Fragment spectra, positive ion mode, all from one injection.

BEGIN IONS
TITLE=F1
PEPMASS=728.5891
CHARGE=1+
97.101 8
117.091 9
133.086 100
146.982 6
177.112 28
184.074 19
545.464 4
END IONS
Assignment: Tentatively CCCCCCCCCCCCCCCCCCOCCOCCOCCOCCOCCOCCOCCOCCOCCOCCO or a related isomer (C38H78O11, [M+NH4]+). (p = 0.66). tR 32.0 min.
Chance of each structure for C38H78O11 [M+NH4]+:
- CCCCCCCCCCCCCCCCCCOCCOCCOCCOCCOCCOCCOCCOCCOCCOCCO: 66%
- none of these: 34%
Peak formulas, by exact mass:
- m/z 97.101 C7H13+
- m/z 117.091 C6H13O2+
- m/z 184.074 C9H12O4+•

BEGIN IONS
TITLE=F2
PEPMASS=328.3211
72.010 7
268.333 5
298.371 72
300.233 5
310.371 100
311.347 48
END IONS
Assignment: Tentative composition C20H42NO2+. Some main peaks are unassigned, so the spectrum may be mixed. tR 32.2 min.

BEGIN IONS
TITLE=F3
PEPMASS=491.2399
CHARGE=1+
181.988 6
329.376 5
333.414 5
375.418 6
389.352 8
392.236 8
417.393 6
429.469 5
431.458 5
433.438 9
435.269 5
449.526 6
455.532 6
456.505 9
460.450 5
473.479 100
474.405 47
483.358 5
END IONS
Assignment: Tentative composition C28H36NaO6+. Some main peaks are unassigned, so the spectrum may be mixed. tR 32.2 min.

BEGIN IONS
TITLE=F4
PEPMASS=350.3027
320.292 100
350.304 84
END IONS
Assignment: Tentative composition C20H41NNaO2+. This scan alone may not settle the call. (p = 0.73). tR 32.3 min.
Chance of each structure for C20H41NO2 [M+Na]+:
- NAE 18:0, CCCCCCCCCCCCCCCCCC(=O)NCCO: 22%
- none of these: 78%
Peak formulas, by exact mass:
- m/z 320.292 C19H39NNaO+ loss of CH2O
- m/z 350.304 precursor

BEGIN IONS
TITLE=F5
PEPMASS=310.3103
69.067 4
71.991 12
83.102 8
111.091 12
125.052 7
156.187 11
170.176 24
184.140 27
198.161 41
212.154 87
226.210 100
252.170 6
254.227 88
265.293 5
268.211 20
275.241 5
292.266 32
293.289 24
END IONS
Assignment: Tentative composition C20H40NO+. Some main peaks are unassigned, so the spectrum may be mixed. tR 32.3 min.

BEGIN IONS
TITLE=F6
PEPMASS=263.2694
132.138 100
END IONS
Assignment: Tentative composition C14H35N2O2+. This scan alone may not settle the call. (p = 0.73). tR 32.3 min.
Peak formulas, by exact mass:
- m/z 132.138 C7H18NO+ loss of C7H17NO

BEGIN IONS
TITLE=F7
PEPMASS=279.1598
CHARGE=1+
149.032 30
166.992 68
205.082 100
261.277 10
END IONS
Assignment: The ion is C16H23O4+. This scan alone may not settle the call. Some main peaks are unassigned, so the spectrum may be mixed. tR 32.5 min.

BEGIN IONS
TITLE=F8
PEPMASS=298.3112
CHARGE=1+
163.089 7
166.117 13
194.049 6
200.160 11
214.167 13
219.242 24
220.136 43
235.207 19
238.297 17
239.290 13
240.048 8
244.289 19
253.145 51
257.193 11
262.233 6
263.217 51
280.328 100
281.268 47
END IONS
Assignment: Tentative composition C19H40NO+. This scan alone may not settle the call. Some main peaks are unassigned, so the spectrum may be mixed. tR 32.5 min.

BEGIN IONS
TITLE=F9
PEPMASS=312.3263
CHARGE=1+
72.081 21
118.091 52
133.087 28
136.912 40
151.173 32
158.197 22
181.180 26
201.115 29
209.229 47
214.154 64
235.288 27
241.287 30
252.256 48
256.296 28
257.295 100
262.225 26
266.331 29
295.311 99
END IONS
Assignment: By mass alone: 72.081 C4H10N+. tR 32.6 min.

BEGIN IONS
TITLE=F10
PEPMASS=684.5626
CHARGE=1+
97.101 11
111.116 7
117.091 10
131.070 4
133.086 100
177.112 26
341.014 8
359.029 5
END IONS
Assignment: Tentatively CCCCCCCCCCCCCCCCCCOCCOCCOCCOCCOCCOCCOCCOCCOCCO or a related isomer (C36H74O10, [M+NH4]+). Likely class: Organooxygen compounds. (p = 0.62). tR 32.6 min.
Chance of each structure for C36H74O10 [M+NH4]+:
- CCCCCCCCCCCCCCCCCCOCCOCCOCCOCCOCCOCCOCCOCCOCCO: 62%
- none of these: 38%
Peak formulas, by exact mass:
- m/z 97.101 C7H13+
- m/z 111.116 C8H15+
- m/z 117.091 C6H13O2+
- m/z 131.070 C6H11O3+

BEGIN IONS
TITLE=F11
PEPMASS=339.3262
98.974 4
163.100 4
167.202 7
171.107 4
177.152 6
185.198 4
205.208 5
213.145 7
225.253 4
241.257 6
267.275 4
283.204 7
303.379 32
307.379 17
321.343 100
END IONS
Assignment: The ion is C22H43O2+. This scan alone may not settle the call. Some main peaks are unassigned, so the spectrum may be mixed. tR 32.7 min.

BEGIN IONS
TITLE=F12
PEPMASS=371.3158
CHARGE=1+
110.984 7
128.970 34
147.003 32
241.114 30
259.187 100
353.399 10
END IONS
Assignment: The ion is C22H43O4+. This scan alone may not settle the call. Some main peaks are unassigned, so the spectrum may be mixed. tR 32.8 min.

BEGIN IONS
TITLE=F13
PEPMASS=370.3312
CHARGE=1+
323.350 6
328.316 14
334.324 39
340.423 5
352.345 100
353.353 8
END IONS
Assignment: Tentative composition C22H44NO3+. Some main peaks are unassigned, so the spectrum may be mixed. tR 32.8 min.

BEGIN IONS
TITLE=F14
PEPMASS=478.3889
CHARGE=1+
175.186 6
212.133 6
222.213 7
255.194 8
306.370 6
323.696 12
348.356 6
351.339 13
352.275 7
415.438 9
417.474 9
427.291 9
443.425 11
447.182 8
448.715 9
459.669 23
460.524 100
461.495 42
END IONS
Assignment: Tentative composition C29H52NO4+. This scan alone may not settle the call. Some main peaks are unassigned, so the spectrum may be mixed. tR 32.8 min.

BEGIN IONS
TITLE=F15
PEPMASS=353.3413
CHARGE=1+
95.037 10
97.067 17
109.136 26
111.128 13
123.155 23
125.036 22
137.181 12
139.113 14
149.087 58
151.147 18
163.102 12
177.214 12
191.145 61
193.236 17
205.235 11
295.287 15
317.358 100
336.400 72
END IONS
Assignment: The ion is C23H45O2+. This scan alone may not settle the call. Some main peaks are unassigned, so the spectrum may be mixed. tR 32.8 min.

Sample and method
Source: Homo sapiens
Instrument: LTQ Orbitrap Velos
Study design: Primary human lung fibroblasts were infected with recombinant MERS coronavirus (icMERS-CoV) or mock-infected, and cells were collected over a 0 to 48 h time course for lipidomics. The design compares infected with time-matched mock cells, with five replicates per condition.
Treatment: mock infection (no virus)
Method: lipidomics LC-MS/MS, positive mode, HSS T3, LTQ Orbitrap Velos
Material: primary lung fibroblasts
Time: 48 h
Title: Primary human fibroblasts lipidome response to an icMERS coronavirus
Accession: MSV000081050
